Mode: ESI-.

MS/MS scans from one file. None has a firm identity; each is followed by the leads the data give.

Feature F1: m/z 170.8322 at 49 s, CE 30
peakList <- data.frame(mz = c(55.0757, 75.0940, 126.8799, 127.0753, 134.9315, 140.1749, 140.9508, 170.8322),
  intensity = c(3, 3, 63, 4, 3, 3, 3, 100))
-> Reads as inorganic or metal-containing ion. Confidence 0.65.

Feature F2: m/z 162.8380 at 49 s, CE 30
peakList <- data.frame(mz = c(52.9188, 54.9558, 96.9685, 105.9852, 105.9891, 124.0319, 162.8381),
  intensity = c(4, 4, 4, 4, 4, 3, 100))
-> Reads as inorganic or metal-containing ion. Confidence 0.65.

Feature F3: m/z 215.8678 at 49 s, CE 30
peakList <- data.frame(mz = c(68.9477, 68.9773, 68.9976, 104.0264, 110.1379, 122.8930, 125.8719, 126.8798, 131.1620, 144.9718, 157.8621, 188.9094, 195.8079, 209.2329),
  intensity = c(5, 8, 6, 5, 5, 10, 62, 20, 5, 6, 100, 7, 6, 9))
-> Reads as inorganic or metal-containing ion. Confidence 0.80.

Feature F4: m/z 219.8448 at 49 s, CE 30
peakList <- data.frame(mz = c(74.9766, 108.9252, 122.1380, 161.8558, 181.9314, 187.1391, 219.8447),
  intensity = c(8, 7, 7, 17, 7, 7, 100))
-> Reads as inorganic or metal-containing ion. Confidence 0.65.

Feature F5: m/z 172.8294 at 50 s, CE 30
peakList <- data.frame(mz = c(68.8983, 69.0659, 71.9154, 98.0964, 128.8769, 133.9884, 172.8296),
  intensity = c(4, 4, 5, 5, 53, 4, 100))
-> Reads as inorganic or metal-containing ion. Confidence 0.65.

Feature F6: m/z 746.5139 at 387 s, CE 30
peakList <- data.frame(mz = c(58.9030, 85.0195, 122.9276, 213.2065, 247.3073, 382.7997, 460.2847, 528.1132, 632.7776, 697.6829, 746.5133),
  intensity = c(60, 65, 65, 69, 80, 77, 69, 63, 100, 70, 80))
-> Ion formula probably C43H73NO7P-. Much of the strong signal is not assigned to this ion.

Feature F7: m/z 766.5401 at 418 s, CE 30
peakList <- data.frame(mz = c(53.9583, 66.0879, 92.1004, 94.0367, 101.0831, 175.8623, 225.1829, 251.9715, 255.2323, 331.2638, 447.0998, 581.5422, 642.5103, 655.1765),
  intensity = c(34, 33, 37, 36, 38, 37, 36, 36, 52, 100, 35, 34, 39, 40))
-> Ion formula probably C43H77NO8P-.

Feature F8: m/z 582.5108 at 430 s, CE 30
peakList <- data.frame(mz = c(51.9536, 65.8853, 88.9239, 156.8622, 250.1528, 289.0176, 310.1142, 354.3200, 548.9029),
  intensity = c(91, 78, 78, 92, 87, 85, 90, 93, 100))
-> Ion formula probably C35H68NO5-. Much of the strong signal is not assigned to this ion.

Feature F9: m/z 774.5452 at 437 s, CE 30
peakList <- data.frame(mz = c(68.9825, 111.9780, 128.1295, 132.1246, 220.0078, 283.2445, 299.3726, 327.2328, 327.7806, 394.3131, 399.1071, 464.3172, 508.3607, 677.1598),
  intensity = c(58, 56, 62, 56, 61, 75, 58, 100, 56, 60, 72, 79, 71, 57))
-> Ion formula probably C45H77NO7P-.

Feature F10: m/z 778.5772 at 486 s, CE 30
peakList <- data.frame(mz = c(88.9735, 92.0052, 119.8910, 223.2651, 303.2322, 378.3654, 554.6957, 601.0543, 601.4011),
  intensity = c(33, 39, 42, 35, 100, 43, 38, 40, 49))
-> Ion formula probably C45H81NO7P-. A better scan would help confirm this. Much of the strong signal is not assigned to this ion.

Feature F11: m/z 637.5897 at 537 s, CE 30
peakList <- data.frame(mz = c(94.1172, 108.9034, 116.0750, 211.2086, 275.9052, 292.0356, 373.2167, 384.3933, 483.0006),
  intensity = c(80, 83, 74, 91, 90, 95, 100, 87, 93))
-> Ion formula probably C39H77N2O4-. Much of the strong signal is not assigned to this ion.
